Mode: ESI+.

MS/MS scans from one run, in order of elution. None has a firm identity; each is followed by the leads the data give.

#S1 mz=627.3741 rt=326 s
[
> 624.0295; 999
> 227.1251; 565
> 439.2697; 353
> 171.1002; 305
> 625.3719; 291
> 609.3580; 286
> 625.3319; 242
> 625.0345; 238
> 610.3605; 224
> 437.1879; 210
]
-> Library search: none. No formula scored well.

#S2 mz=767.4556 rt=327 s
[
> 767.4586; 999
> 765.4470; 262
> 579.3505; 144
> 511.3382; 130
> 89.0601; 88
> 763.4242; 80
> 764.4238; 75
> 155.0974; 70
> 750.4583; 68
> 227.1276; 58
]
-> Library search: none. No formula scored well. Low-mass fragments fit 89.0601 C4H9O2+. Often a marker: 89.0601 (polyethylene glycol unit); isomers are possible.

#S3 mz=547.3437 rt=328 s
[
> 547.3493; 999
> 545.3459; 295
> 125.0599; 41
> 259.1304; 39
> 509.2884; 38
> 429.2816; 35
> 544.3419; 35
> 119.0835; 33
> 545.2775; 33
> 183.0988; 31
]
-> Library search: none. No formula scored well. Low-mass fragments fit 125.0599 C7H9O2+.

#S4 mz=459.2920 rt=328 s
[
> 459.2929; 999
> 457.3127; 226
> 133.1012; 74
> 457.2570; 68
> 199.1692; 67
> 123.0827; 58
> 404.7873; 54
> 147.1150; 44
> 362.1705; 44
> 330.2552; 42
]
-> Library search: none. No formula scored well. Low-mass fragments fit 133.1012 C10H13+.

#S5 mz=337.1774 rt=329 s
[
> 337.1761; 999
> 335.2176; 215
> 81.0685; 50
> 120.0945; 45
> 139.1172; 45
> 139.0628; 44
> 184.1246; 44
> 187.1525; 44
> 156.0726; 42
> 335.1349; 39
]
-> The ion is C20H26NaO3+. Another ion of the same compound would help confirm this.

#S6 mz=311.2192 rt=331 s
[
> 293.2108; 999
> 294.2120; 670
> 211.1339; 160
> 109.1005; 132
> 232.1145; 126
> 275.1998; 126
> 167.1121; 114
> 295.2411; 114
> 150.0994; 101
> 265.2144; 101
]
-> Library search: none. No formula scored well. Precursor loses CH2O2 to 265.2144. Low-mass fragments fit 109.1005 C8H13+.

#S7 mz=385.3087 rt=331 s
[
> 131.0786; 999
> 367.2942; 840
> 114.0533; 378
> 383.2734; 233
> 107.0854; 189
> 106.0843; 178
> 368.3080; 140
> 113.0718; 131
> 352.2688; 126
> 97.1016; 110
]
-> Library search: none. No formula scored well. Low-mass fragments fit 107.0854 C8H11+, 97.1016 C7H13+.

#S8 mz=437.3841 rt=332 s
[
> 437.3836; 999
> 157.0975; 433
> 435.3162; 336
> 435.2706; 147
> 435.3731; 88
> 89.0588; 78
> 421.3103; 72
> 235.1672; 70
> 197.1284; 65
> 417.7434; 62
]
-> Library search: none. No formula scored well. Low-mass fragments fit 89.0588 C4H9O2+. Often a marker: 89.0588 (polyethylene glycol unit); isomers are possible.

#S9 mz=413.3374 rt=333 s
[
> 395.3268; 999 [C23H43N2O3+]
> 131.0813; 760 [C5H11N2O2+]
> 396.3293; 164
> 114.0549; 153 [C5H8NO2+]
> 133.0618; 133
> 125.0580; 93
> 413.3378; 88 [C23H45N2O4+ (precursor)]
> 101.0599; 80 [C5H9O2+]
> 231.1962; 73
> 195.0709; 71
]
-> C23H45N2O4+; most likely C23H44N2O4 as [M+H]+. No structure assigned.

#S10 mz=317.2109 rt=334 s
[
> 317.2116; 999 [C20H29O3+ (precursor)]
> 253.1955; 339 [C19H25+]
> 299.2011; 309 [C20H27O2+]
> 271.2066; 275
> 149.0955; 253 [C10H13O+]
> 315.1929; 108
> 145.1002; 82 [C11H13+]
> 121.1000; 75 [C9H13+]
> 272.2069; 74
> 173.1317; 58 [C13H17+]
]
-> C20H29O3+; most likely C20H28O3 as [M+H]+. No structure assigned.
Chance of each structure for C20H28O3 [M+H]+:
CC(C)c1ccc2c(c1)C(O)CC1C(C)(C(=O)O)CCCC21C 0.15
something else 0.85

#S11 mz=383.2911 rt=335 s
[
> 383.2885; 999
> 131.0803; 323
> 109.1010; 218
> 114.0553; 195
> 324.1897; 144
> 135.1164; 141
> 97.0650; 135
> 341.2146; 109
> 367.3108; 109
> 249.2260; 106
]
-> Tentative composition C21H39N2O4+. This scan alone may not settle the call.

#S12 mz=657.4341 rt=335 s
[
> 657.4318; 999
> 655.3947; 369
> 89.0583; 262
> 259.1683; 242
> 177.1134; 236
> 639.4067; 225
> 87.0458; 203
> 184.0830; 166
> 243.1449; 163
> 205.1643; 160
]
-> Tentative composition C39H61O8+. Another ion of the same compound would help confirm this.

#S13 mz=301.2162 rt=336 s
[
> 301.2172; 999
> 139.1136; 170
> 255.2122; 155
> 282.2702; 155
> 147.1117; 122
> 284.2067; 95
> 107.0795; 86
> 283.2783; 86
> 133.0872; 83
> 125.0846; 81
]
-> Tentative composition C20H29O2+.

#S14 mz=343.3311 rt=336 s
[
> 343.3319; 999 [C20H43N2O2+ (precursor)]
> 282.2794; 935 [C18H36NO+]
> 283.2820; 274
> 341.2080; 186
> 326.3005; 156
> 284.2860; 130
> 323.2007; 73
> 341.3143; 73
> 315.3010; 68 [C18H39N2O2+]
> 341.2585; 55
]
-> C20H43N2O2+; most likely C20H42N2O2 as [M+H]+. No structure assigned.

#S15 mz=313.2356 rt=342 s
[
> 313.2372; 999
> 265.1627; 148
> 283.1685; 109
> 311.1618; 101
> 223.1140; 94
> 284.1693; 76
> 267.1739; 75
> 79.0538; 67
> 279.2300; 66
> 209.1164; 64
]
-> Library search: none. No formula scored well. Low-mass fragments fit 79.0538 C6H7+.

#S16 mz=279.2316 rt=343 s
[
> 279.2319; 999 [C18H31O2+ (precursor)]
> 81.0694; 453 [C6H9+]
> 95.0847; 356 [C7H11+]
> 123.1150; 221
> 109.1012; 204 [C8H13+]
> 195.1382; 172 [C12H19O2+]
> 137.1308; 138
> 151.1480; 122 [C11H19+]
> 209.1555; 92
> 223.1686; 85 [C14H23O2+]
]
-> The ion is C18H31O2+. This scan alone may not settle the call.

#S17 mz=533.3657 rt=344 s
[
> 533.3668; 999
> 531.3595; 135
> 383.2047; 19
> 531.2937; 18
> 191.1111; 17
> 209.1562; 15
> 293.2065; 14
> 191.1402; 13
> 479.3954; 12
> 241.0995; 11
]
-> The ion is C26H54NaO9+. Another ion of the same compound would help confirm this.

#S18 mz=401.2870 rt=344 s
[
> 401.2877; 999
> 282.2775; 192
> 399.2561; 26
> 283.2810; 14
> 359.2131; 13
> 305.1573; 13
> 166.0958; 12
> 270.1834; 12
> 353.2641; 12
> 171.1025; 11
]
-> The ion is C20H42NaO6+. Another ion of the same compound would help confirm this.

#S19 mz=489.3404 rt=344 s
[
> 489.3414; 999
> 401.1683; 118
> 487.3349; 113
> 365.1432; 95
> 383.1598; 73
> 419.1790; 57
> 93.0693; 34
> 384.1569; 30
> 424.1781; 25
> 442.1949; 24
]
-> The ion is C24H50NaO8+. Another ion of the same compound would help confirm this.

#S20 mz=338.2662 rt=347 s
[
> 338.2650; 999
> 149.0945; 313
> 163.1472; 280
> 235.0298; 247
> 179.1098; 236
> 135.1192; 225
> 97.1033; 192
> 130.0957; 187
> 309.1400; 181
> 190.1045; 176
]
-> The ion is C18H37NNaO3+. Another ion of the same compound would help confirm this. Much of the strong signal is not assigned to this ion.

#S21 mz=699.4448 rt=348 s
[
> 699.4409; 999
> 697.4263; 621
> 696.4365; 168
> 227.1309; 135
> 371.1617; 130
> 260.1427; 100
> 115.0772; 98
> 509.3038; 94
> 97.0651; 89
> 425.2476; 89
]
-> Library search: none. Candidate ion formulas, none certain: C43H57F2N4O2+, score 0.18. Low-mass fragments fit 97.0651 C6H9O+.

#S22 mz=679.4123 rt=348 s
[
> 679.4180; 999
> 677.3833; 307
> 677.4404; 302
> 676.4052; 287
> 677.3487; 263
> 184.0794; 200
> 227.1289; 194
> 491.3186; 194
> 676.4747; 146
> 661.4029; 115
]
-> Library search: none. No formula scored well.

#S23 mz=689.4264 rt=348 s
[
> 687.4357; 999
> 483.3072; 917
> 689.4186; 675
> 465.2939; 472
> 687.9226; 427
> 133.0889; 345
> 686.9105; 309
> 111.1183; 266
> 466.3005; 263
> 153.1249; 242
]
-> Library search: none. No formula scored well.

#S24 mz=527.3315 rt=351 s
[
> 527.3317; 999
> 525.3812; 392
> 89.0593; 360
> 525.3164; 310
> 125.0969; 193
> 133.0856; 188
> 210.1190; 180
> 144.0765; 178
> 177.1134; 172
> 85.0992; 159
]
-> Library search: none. No formula scored well. Low-mass fragments fit 144.0765 C5H10N3O2+, 133.0856 C6H13O3+, 89.0593 C4H9O2+. Often a marker: 133.0856 (polyethylene glycol unit), 89.0593 (polyethylene glycol unit); isomers are possible.

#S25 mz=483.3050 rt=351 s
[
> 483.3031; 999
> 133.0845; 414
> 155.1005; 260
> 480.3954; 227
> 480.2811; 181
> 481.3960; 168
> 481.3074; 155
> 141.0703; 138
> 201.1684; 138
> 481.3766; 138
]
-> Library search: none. No formula scored well. Low-mass fragments fit 141.0703 C11H9+.

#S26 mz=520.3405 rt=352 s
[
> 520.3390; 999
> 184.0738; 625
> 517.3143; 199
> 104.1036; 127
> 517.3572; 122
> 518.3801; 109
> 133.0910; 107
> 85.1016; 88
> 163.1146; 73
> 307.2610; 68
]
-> A weak lead: LPC 18:2, C26H50NO7P, [M+H]+.

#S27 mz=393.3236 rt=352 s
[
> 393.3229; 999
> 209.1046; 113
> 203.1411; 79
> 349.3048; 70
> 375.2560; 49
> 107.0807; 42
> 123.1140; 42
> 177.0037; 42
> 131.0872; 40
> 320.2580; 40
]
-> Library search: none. No formula scored well. Low-mass fragments fit 107.0807 C3H11N2O2+.

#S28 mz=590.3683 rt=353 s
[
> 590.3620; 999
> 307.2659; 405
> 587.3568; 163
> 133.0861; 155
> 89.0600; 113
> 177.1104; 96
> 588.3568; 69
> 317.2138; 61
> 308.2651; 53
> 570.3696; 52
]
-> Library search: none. No formula scored well. Low-mass fragments fit 133.0861 C6H13O3+, 89.0600 C4H9O2+. Often a marker: 133.0861 (polyethylene glycol unit), 89.0600 (polyethylene glycol unit); isomers are possible.

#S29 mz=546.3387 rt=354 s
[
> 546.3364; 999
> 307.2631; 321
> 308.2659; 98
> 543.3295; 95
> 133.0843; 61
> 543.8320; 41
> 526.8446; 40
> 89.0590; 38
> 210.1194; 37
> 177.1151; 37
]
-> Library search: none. No formula scored well. Low-mass fragments fit 89.0590 C4H9O2+.

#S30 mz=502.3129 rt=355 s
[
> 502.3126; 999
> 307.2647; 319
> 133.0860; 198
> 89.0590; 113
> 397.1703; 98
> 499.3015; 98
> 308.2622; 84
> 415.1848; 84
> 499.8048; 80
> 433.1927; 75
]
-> Tentative composition C27H45NNaO6+. This scan alone may not settle the call.

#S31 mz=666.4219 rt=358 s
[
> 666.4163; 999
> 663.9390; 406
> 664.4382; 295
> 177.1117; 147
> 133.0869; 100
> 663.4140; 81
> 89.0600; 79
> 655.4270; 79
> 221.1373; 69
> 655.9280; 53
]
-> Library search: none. No formula scored well. Low-mass fragments fit 89.0600 C4H9O2+. Often a marker: 89.0600 (polyethylene glycol unit); isomers are possible.

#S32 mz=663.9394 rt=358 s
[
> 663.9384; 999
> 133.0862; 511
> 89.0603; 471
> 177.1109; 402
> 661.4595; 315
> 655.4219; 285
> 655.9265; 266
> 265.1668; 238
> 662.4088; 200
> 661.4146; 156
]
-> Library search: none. No formula scored well. Low-mass fragments fit 133.0862 C6H13O3+, 89.0603 C4H9O2+. Often a marker: 133.0862 (polyethylene glycol unit), 89.0603 (polyethylene glycol unit); isomers are possible.

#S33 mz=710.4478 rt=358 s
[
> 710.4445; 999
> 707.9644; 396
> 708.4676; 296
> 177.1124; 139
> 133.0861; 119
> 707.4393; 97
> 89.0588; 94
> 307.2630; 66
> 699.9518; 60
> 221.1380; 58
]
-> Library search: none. No formula scored well. Low-mass fragments fit 133.0861 C6H13O3+, 89.0588 C4H9O2+. Often a marker: 133.0861 (polyethylene glycol unit), 89.0588 (polyethylene glycol unit); isomers are possible.

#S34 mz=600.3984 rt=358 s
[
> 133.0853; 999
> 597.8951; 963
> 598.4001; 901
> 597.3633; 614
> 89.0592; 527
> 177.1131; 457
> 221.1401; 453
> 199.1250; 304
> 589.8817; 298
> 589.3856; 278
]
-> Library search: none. No formula scored well. Low-mass fragments fit 89.0592 C4H9O2+. Often a marker: 89.0592 (polyethylene glycol unit); isomers are possible.
